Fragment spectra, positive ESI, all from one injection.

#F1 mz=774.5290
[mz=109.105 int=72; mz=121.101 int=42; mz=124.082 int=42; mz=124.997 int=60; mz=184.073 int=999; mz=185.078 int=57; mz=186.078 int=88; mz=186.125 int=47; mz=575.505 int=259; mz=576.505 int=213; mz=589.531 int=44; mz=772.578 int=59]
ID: Likely formula C41H76NO10P ([M+H]+, ion C41H77NO10P+). Class: Glycerophospholipids. Confidence 0.92. Elutes at 8.9 min.
Peak assignments: m/z 121.101 C9H13+; m/z 184.073 C5H15NO4P+; m/z 575.505 C37H67O4+; m/z 589.531 C35H74O4P+

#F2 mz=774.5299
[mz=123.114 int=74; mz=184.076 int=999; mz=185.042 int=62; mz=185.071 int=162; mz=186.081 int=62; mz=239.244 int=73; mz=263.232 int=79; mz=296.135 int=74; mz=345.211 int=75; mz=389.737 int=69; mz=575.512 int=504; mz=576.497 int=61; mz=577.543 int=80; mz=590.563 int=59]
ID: Likely formula C41H76NO10P ([M+H]+, ion C41H77NO10P+). Class: Glycerophospholipids. Confidence 0.86. Elutes at 8.9 min.
Peak assignments: m/z 184.076 C12H10NO+

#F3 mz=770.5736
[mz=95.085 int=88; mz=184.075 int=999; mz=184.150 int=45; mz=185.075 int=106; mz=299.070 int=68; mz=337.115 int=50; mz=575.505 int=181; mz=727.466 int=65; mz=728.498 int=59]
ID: Ion formula probably C43H81NO8P+. Class: Glycerophospholipids. Confidence 0.57. Elutes at 8.9 min.
Peak assignments: m/z 95.085 C7H11+; m/z 575.505 C37H67O4+

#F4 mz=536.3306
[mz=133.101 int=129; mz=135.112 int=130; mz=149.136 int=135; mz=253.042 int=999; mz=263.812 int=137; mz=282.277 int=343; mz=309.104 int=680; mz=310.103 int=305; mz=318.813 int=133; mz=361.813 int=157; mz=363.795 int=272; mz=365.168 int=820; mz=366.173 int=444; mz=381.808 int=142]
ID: Low-mass fragments fit 135.112 C5H15N2O2+, 133.101 C10H13+. No confident formula. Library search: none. Elutes at 8.9 min.

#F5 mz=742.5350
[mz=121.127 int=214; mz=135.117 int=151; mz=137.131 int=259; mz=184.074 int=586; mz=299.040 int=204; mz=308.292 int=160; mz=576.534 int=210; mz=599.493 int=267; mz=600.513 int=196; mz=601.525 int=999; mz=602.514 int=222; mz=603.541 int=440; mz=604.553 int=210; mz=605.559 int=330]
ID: Ion formula probably C41H77NO8P+. Elutes at 9.0 min.

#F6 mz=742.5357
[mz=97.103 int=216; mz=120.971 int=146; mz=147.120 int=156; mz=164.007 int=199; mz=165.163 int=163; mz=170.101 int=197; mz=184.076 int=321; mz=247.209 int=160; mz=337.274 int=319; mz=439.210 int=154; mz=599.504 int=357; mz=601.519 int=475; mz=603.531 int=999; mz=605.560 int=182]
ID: Ion formula probably C41H77NO8P+. Class: Glycerophospholipids. Confidence 0.70. Elutes at 9.0 min.
Peak assignments: m/z 165.163 C12H21+; m/z 184.076 C12H10NO+; m/z 337.274 C21H37O3+; m/z 599.504 C39H67O4+; m/z 601.519 C39H69O4+

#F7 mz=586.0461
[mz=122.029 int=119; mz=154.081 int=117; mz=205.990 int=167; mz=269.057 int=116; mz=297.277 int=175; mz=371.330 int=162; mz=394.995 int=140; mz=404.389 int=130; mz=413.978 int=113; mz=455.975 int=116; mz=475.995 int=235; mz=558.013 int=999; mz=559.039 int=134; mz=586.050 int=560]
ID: Neutral losses: HCN to 559.039, C2H4 to 558.013. No confident formula. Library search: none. Elutes at 9.0 min.

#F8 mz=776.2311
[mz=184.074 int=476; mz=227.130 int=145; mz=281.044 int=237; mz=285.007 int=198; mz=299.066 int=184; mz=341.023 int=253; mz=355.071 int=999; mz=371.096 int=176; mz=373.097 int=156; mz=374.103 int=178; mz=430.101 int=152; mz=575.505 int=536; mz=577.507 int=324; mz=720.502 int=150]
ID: Reads as siloxane background ion. This scan alone may not settle the call. Confidence 0.93. Elutes at 9.2 min.

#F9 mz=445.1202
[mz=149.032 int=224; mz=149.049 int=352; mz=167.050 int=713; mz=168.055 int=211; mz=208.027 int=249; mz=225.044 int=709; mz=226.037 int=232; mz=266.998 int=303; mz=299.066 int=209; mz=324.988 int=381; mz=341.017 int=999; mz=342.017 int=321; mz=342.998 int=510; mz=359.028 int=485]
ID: Reads as siloxane background ion. This scan alone may not settle the call. Confidence 0.93. Elutes at 9.2 min.

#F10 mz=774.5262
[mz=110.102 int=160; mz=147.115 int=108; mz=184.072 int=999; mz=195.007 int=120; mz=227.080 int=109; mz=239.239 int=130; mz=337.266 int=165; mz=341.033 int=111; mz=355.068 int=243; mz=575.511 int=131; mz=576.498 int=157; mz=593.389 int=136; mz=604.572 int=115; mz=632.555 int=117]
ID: Likely the lipid PS 35:2 (C41H76NO10P, [M+H]+). Confidence 0.74. Elutes at 9.2 min.
Peak assignments: m/z 184.072 C5H15NO4P+; m/z 227.080 C10H13NO5+•; m/z 576.498 C36H66NO4+

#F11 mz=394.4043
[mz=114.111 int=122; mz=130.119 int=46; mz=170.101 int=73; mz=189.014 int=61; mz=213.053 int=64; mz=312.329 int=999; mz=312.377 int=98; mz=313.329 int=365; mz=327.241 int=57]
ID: Ion formula probably C26H52NO+. This scan alone may not settle the call. Elutes at 9.3 min.

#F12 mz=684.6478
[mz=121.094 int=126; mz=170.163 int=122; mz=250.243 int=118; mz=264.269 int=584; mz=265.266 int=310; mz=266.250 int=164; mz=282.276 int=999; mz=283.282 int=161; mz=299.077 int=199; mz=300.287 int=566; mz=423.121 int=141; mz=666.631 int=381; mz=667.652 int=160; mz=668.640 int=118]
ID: Ion formula probably C42H86NO5+. Elutes at 9.3 min.

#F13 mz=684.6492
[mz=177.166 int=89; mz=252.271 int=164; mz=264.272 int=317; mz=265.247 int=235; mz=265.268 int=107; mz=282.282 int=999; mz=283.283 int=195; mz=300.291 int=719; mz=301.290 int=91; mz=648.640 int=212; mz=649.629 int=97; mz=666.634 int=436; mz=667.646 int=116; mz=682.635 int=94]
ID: Ion formula C42H86NO5+; adduct and structure open. This scan alone may not settle the call. Elutes at 9.4 min.

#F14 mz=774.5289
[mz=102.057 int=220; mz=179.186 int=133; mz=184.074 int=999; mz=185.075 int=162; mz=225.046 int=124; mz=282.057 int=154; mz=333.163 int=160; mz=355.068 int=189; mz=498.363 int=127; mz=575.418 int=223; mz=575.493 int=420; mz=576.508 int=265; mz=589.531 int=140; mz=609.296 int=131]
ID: Tentatively the lipid PS 35:2 (C41H76NO10P, [M+H]+). Confidence 0.63. Elutes at 9.4 min.
Peak assignments: m/z 184.074 C5H15NO4P+; m/z 576.508 C33H71NO4P+; m/z 589.531 C35H74O4P+

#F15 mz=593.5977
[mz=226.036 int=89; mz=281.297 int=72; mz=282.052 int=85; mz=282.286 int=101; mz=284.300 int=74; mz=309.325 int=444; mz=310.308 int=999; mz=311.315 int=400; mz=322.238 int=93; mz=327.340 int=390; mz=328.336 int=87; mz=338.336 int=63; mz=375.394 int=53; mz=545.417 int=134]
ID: Ion formula probably C38H77N2O2+. This scan alone may not settle the call. Confidence 0.72. Elutes at 9.5 min.
Chance of each structure for C38H76N2O2 [M+H]+: CCCCCCCCCCCCCCCCCC(=O)NCCNC(=O)CCCCCCCCCCCCCCCCC (24%); CC(C)CCCCCCCCCCCCCCC(=O)NCCNC(=O)CCCCCCCCCCCCCCC(C)C (4%); not listed (72%)
Peak assignments: m/z 281.297 C18H37N2+; m/z 309.325 C20H41N2+; m/z 310.308 C20H40NO+

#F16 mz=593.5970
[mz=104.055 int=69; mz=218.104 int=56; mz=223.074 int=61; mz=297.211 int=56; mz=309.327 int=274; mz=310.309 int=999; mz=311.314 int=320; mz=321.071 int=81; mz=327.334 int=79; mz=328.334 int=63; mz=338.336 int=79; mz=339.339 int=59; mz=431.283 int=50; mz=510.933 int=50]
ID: Ion formula probably C38H77N2O2+. This scan alone may not settle the call. Confidence 0.73. Elutes at 9.5 min.
Chance of each structure for C38H76N2O2 [M+H]+: CCCCCCCCCCCCCCCCCC(=O)NCCNC(=O)CCCCCCCCCCCCCCCCC (24%); CC(C)CCCCCCCCCCCCCCC(=O)NCCNC(=O)CCCCCCCCCCCCCCC(C)C (4%); not listed (72%)
Peak assignments: m/z 309.327 C20H41N2+; m/z 310.309 C20H40NO+; m/z 339.339 C21H43N2O+

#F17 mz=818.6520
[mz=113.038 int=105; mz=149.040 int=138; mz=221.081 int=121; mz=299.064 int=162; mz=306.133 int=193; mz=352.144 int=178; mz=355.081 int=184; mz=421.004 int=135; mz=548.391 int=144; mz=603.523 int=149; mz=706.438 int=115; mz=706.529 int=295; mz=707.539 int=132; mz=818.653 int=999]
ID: Low-mass fragments fit 113.038 C9H5+. No confident formula. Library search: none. Elutes at 9.6 min.

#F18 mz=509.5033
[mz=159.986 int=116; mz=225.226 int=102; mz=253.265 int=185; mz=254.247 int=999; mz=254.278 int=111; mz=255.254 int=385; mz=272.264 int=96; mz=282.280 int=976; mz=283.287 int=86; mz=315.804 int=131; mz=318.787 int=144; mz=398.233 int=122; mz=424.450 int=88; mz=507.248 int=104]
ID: [M+H]+ of C32H64N2O2; probably N-[2-(tetradecanoylamino)ethyl]hexadecanamide, CCCCCCCCCCCCCCCC(=O)NCCNC(=O)CCCCCCCCCCCCC or a near isomer. Class: Fatty Acyls. This scan alone may not settle the call. Confidence 0.73. Elutes at 9.7 min.
Chance of each structure for C32H64N2O2 [M+H]+: N-[2-(tetradecanoylamino)ethyl]hexadecanamide, CCCCCCCCCCCCCCCC(=O)NCCNC(=O)CCCCCCCCCCCCC (73%); not listed (27%)
Peak assignments: m/z 253.265 C16H33N2+; m/z 254.247 C16H32NO+; m/z 282.280 C18H36NO+; m/z 424.450 C28H58NO+ (loss of C4H7NO)

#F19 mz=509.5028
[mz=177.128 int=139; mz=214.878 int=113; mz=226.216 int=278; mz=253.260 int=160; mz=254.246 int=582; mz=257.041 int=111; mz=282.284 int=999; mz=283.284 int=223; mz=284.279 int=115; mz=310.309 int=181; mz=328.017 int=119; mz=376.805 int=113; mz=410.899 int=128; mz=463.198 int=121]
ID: Ion formula C32H65N2O2+; adduct and structure open. This scan alone may not settle the call. Much of the strong signal is not assigned to this ion. Elutes at 9.7 min.

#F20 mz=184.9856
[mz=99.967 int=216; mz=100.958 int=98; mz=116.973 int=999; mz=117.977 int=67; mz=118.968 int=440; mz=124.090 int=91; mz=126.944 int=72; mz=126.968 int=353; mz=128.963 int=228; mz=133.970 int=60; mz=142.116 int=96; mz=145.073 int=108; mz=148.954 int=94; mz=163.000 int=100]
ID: Reads as inorganic or metal-containing ion. Confidence 0.80. Elutes at 10.2 min.

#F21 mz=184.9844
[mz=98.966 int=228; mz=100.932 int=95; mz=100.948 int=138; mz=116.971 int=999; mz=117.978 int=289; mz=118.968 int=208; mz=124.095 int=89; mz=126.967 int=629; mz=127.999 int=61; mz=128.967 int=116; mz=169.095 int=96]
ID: Reads as inorganic or metal-containing ion. Confidence 0.80. Elutes at 10.3 min.

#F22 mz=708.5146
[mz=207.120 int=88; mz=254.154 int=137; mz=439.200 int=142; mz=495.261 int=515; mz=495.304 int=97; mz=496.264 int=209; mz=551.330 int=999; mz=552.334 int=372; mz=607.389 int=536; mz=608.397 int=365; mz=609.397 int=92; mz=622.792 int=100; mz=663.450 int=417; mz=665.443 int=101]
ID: Ranked ion formulas (unconfirmed): C37H75NO9P+ (score 0.31, explains 73%). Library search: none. Elutes at 10.3 min.

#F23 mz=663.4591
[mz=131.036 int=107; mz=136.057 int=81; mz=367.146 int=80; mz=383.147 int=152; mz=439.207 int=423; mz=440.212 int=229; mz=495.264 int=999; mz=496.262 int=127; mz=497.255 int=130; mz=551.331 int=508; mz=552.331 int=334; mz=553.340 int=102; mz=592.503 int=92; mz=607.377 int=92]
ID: [M+H]+ of C42H63O4P, probably Tris(2,4-di-tert-butylphenyl)phosphate, CC(C)(C)c1ccc(OP(=O)(Oc2ccc(C(C)(C)C)cc2C(C)(C)C)Oc2ccc(C(C)(C)C)cc2C(C)(C)C)c(C(C)(C)C)c1. Class: Organic phosphoric acids and derivatives. Confidence 0.79. Elutes at 10.3 min.
Chance of each structure for C42H63O4P [M+H]+: Tris(2,4-di-tert-butylphenyl)phosphate, CC(C)(C)c1ccc(OP(=O)(Oc2ccc(C(C)(C)C)cc2C(C)(C)C)Oc2ccc(C(C)(C)C)cc2C(C)(C)C)c(C(C)(C)C)c1 (79%); not listed (21%)
Peak assignments: m/z 367.146 C22H24O3P+; m/z 439.207 C26H32O4P+; m/z 440.212 C26H33O4P+•; m/z 495.264 C30H40O4P+; m/z 551.331 C34H48O4P+; m/z 553.340 C34H50O4P+

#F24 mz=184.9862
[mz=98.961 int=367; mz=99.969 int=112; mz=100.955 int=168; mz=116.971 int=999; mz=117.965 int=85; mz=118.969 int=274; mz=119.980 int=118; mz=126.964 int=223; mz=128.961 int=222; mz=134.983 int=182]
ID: Reads as inorganic or metal-containing ion. Confidence 0.80. Elutes at 10.4 min.

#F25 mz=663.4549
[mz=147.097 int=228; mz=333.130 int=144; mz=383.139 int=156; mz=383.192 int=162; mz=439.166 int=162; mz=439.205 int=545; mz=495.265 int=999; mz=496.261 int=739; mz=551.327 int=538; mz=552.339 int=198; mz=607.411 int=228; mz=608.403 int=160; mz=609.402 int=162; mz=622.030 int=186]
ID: Likely formula C42H63O4P ([M+H]+, ion C42H64O4P+). Elutes at 10.4 min.

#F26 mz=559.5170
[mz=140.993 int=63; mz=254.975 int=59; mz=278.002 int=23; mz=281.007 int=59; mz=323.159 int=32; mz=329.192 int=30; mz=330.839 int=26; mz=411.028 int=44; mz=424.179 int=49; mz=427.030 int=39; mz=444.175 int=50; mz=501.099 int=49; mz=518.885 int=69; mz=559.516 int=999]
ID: Ion formula probably C34H68N2NaO2+. This ion alone may not settle the call. Elutes at 10.4 min.

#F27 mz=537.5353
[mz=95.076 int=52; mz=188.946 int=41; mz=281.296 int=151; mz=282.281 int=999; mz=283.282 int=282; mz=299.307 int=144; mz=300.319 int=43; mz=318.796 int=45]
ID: [M+H]+ of C34H68N2O2; a weak lead is N-[2-(hexadecanoylamino)ethyl]hexadecanamide, CCCCCCCCCCCCCCCC(=O)NCCNC(=O)CCCCCCCCCCCCCCC or something close to it. Class: Fatty Acyls. Confidence 0.59. Elutes at 10.4 min.
Chance of each structure for C34H68N2O2 [M+H]+: N-[2-(hexadecanoylamino)ethyl]hexadecanamide, CCCCCCCCCCCCCCCC(=O)NCCNC(=O)CCCCCCCCCCCCCCC (59%); not listed (41%)
Peak assignments: m/z 281.296 C18H37N2+; m/z 282.281 C18H36NO+; m/z 299.307 C18H39N2O+

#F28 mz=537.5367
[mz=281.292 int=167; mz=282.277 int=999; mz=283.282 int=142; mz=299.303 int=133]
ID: Ion formula C34H69N2O2+; adduct and structure open. This scan alone may not settle the call. Elutes at 10.4 min.

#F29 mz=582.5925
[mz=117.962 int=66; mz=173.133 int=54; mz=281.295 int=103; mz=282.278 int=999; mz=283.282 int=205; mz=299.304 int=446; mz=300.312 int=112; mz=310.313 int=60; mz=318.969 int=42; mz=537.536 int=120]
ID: [M+NH4]+ of C36H72N2O2; a weak lead is N-[2-(hexadecanoylamino)ethyl]octadecanamide, CCCCCCCCCCCCCCCCCC(=O)NCCNC(=O)CCCCCCCCCCCCCCC or something close to it. Confidence 0.68. Elutes at 10.5 min.
Chance of each structure for C36H72N2O2 [M+NH4]+: N-[2-(hexadecanoylamino)ethyl]octadecanamide, CCCCCCCCCCCCCCCCCC(=O)NCCNC(=O)CCCCCCCCCCCCCCC (68%); not listed (32%)
Peak assignments: m/z 173.133 C13H17+; m/z 281.295 C18H37N2+; m/z 282.278 C18H36NO+; m/z 299.304 C18H39N2O+; m/z 310.313 C20H40NO+; m/z 537.536 C34H69N2O2+ (loss of C2H7N)

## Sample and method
MS platform: maXis
Study design: Fungus gardens of the ant Trachymyrmex septentrionalis were collected from colonies at several sites and extracted with dichloromethane-methanol. The study is a survey of fungus garden chemistry by LC-MS/MS, with solvent blanks and standard mixes as controls.
Sample: method: UPLC C18 reversed phase, maXis Q-TOF, ESI positive; run type: blank
Study: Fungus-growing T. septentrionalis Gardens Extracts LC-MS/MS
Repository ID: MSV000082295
